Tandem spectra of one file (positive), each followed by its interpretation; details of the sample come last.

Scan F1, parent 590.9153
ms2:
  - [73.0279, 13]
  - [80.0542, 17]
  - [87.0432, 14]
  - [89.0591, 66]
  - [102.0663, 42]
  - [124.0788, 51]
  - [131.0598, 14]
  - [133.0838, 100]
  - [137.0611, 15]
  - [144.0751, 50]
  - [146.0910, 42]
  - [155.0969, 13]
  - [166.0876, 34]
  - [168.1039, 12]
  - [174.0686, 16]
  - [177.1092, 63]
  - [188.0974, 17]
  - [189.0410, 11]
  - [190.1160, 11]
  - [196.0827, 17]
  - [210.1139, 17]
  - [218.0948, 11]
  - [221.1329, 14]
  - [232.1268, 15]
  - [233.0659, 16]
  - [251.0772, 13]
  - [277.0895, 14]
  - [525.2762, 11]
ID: By mass alone: 89.0591 C4H9O2+, 87.0432 C4H7O2+, 73.0279 C3H5O2+. Retention 298 s.

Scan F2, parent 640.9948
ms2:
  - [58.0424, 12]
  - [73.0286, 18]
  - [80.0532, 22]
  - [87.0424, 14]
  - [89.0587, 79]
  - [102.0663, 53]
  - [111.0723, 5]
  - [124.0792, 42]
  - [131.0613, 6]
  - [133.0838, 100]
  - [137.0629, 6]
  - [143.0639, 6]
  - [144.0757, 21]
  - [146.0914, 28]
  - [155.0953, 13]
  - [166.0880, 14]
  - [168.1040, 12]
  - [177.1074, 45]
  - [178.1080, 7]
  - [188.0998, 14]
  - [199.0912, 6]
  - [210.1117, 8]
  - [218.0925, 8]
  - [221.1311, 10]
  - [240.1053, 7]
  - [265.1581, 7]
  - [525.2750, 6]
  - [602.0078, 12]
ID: By mass alone: 89.0587 C4H9O2+, 87.0424 C4H7O2+, 73.0286 C3H5O2+. Retention 302 s.

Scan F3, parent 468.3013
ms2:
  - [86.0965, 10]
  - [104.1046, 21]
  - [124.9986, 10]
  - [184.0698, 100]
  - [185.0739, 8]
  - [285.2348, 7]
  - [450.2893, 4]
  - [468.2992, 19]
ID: By mass alone: 86.0965 C5H12N+. Retention 342 s.

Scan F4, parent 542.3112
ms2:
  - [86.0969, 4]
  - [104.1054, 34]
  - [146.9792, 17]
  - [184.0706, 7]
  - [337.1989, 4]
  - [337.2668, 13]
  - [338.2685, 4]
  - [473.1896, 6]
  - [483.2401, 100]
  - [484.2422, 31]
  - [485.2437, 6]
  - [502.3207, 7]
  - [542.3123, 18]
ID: Ranked ion formulas (unconfirmed): C31H44NO7+ (score 0.21, explains 74%). Mass differences fit C3H9N to 483.2401. By mass alone: 104.1054 C5H14NO+. Retention 363 s.

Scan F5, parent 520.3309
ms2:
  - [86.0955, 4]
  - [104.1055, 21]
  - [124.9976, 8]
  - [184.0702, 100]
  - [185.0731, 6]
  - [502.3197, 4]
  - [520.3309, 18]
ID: Tentative composition C26H49NO7P+. The selected precursor is its M+2 isotope peak. Retention 363 s.

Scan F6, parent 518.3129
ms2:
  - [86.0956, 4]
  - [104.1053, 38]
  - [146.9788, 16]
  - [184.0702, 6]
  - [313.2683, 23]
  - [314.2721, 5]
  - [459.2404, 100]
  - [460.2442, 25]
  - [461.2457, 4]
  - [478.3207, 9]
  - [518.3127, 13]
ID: Mass differences fit C3H9N to 459.2404. By mass alone: 104.1053 C5H14NO+. Retention 371 s.

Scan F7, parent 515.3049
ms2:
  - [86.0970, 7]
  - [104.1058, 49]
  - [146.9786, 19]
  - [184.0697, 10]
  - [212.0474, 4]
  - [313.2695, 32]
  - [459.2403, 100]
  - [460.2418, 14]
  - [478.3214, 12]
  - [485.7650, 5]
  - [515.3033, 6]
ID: Mass differences fit C4H8 to 459.2403. By mass alone: 104.1058 C5H14NO+, 86.0970 C5H12N+. Retention 372 s.

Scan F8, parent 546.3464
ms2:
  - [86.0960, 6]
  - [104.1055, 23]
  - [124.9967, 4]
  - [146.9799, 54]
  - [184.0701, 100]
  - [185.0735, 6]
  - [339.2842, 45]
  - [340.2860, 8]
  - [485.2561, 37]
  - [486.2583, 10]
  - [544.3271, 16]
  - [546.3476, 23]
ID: By mass alone: 104.1055 C5H14NO+, 86.0960 C5H12N+. Retention 375 s.

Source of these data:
Source: Homo sapiens
MS platform: impact
Study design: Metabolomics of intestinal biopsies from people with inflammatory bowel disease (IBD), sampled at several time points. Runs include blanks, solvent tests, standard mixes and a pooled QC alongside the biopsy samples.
Material: intestinal biopsy
Clinical group: inflammatory bowel disease
Tags: IBD, Biopsy, GNPS, metabolomics
MassIVE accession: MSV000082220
